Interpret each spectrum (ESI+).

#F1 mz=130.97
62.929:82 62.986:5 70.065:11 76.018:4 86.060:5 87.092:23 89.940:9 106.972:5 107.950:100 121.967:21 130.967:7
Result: Reads as inorganic or metal-containing ion. Estimated probability 0.80. tR 7.7 min.

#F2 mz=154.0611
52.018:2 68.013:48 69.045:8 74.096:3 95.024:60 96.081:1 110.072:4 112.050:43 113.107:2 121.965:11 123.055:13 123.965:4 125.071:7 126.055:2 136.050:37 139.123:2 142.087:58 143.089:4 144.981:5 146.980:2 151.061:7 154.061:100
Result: By mass alone: 136.050 C6H6N3O+, 112.050 C4H6N3O+, 95.024 C4H3N2O+, 74.096 C4H12N+, 69.045 C3H5N2+, 68.013 C3H2NO+. Formula: undetermined. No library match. tR 7.7 min.

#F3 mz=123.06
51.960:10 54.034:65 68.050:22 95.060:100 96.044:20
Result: Formula: undetermined. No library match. tR 7.7 min.

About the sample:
Sample origin: Homo sapiens
Acquired on: Q Exactive
This injection: clinical group: resistant hypertension patients; smoking: NonSmoker; extract: chloroform/methanol/water (1:3:1); method: pHILIC, Q Exactive, positive mode MS/MS; material: urine
Title: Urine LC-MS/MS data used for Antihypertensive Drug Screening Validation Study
